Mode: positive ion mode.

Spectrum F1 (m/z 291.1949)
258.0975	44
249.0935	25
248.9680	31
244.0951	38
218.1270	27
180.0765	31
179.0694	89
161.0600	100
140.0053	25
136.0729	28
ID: [M+H]+ of C18H26O3; best candidate, uncertain: Octinoxate, CCCCC(CC)COC(=O)C=Cc1ccc(OC)cc1. Some main peaks are unassigned, so the spectrum may be mixed. RT = 271 s

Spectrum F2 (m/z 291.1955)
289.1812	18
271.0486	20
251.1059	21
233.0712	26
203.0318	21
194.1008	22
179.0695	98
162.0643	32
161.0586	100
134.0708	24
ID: Composition C18H27O3+; not identified further. RT = 285 s

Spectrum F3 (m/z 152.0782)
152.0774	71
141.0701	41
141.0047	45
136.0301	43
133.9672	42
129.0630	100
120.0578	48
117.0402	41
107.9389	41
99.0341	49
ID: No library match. No confident formula. Neutral losses: H2O + NH3 to 117.0402. RT = 291 s

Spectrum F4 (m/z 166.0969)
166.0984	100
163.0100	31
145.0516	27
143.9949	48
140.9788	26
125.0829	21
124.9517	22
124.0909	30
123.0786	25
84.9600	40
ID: Ion formula probably C8H12N3O+. A better scan would help confirm this. Some main peaks are unassigned, so the spectrum may be mixed. RT = 299 s

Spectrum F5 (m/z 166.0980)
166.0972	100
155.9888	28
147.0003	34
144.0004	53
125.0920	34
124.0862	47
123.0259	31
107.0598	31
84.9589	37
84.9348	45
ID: Ion formula probably C8H12N3O+. A better scan would help confirm this. Some main peaks are unassigned, so the spectrum may be mixed. RT = 300 s

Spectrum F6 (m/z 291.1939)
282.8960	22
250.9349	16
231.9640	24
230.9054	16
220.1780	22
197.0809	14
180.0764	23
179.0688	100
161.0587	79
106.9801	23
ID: Composition C18H27O3+; not identified further. A better scan would help confirm this. RT = 312 s

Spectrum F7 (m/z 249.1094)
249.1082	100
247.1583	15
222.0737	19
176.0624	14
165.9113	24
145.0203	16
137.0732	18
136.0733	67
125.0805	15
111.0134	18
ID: Ion formula probably C12H18NaO4+. This ion alone may not settle the call. RT = 315 s

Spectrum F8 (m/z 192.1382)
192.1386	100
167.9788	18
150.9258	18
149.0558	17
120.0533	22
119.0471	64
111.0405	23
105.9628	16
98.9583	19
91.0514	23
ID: Composition C12H18NO+; not identified further. Some main peaks are unassigned, so the spectrum may be mixed. RT = 332 s

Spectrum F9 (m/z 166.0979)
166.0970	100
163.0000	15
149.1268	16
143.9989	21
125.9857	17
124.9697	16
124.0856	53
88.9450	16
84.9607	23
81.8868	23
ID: Ion formula probably C8H12N3O+. A better scan would help confirm this. RT = 334 s

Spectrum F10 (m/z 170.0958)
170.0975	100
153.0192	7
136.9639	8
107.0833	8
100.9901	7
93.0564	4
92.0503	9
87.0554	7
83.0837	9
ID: Ion formula probably C12H12N+. A better scan would help confirm this. RT = 336 s

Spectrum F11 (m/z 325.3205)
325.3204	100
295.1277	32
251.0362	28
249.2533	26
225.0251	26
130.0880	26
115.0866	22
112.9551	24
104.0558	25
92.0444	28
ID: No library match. No confident formula. By mass alone: 115.0866 C5H11N2O+. RT = 355 s

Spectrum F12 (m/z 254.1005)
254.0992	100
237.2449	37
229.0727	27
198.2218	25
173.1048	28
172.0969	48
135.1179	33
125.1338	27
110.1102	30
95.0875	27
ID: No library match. No confident formula. RT = 362 s

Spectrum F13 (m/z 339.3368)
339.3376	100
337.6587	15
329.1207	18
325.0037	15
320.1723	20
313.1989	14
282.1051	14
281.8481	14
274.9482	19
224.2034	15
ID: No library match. No confident formula. RT = 366 s

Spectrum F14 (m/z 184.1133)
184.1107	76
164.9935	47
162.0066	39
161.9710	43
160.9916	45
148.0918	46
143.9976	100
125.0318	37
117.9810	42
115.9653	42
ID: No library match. No confident formula. Neutral losses: 2 H2O to 148.0918. RT = 374 s

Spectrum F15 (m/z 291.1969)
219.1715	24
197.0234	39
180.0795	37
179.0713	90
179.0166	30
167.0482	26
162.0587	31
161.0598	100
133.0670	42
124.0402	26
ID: [M+H]+ of C18H26O3; a weak lead is Octinoxate, CCCCC(CC)COC(=O)C=Cc1ccc(OC)cc1 or something close to it. Some main peaks are unassigned, so the spectrum may be mixed. RT = 374 s

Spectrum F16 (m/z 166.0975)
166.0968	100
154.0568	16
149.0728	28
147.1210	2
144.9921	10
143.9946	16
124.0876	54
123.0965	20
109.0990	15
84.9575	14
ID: Ion formula probably C8H12N3O+. A better scan would help confirm this. RT = 405 s

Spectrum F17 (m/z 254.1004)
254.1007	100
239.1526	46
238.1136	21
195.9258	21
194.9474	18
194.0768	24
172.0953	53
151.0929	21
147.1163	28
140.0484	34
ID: Ion formula probably C10H17NNaO5+. RT = 406 s

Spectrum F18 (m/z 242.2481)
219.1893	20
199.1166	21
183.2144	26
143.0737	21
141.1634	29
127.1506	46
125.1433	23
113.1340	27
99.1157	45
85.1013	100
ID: Ion formula probably C15H32NO+. Some main peaks are unassigned, so the spectrum may be mixed. RT = 413 s

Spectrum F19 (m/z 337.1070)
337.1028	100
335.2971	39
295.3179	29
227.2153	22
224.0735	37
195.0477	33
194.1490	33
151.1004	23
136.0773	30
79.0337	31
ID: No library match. No confident formula. By mass alone: 136.0773 C8H10NO+. Possible markers: 136.0773 (tyrosine immonium). RT = 416 s

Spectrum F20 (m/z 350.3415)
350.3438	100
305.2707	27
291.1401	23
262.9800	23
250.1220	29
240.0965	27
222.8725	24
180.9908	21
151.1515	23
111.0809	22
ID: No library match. No confident formula. RT = 422 s

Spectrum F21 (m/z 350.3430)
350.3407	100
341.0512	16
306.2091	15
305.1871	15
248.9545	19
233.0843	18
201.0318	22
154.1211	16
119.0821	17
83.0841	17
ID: Ion formula probably C23H44NO+. This ion alone may not settle the call. Some main peaks are unassigned, so the spectrum may be mixed. RT = 423 s

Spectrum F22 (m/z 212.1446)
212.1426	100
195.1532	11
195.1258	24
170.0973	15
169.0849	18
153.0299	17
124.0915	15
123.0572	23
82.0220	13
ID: Ion formula probably C15H18N+. A better scan would help confirm this. RT = 425 s

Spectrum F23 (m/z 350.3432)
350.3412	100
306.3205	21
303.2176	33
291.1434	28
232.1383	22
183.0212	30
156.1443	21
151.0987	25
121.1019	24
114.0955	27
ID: Ion formula probably C23H44NO+. This ion alone may not settle the call. Some main peaks are unassigned, so the spectrum may be mixed. RT = 429 s

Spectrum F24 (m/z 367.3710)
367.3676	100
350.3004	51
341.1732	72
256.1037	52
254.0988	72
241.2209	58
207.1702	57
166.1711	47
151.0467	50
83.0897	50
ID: Ion formula probably C23H47N2O+. A better scan would help confirm this. Some main peaks are unassigned, so the spectrum may be mixed. RT = 436 s

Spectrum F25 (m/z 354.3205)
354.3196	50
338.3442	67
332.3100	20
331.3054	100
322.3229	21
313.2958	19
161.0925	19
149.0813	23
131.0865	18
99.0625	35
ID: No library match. No confident formula. By mass alone: 131.0865 C10H11+. RT = 437 s

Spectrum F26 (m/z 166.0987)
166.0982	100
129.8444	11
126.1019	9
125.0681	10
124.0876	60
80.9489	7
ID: Ion formula probably C8H12N3O+. A better scan would help confirm this. RT = 438 s.
Peak formulas, by exact mass: 166.0982 = C8H12N3O+ precursor; 124.0876 = C6H10N3+ (C2H2O lost)

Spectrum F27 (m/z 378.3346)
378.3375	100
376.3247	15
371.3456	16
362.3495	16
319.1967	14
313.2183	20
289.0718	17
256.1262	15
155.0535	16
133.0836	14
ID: Ion formula probably C22H45NNaO2+. This ion alone may not settle the call. Some main peaks are unassigned, so the spectrum may be mixed. RT = 441 s

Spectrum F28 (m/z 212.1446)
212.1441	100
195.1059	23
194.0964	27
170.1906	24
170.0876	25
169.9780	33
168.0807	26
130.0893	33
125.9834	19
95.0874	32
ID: Ion formula probably C15H18N+. A better scan would help confirm this. Some main peaks are unassigned, so the spectrum may be mixed. RT = 443 s

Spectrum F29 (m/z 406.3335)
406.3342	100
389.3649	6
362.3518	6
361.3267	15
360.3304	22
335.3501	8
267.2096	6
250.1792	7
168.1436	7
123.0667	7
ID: Ion formula probably C25H44NO3+. RT = 478 s

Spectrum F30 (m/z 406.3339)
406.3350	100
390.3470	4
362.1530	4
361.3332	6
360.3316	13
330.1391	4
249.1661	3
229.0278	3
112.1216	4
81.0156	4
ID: Ion formula probably C25H44NO3+. A better scan would help confirm this. RT = 480 s

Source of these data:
Organism or sample type: Pan troglodytes
Mass spectrometer: maXis
Preparation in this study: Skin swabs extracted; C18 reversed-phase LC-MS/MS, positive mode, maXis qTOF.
Study design: Skin swabs from Hadza people and from chimpanzees, plus environmental items such as repellents, were profiled by untargeted LC-MS/MS. The design compares skin of different body sites and species against control blanks.
This injection: material: skin swab; method: C18 reversed-phase, positive mode, maXis
Title: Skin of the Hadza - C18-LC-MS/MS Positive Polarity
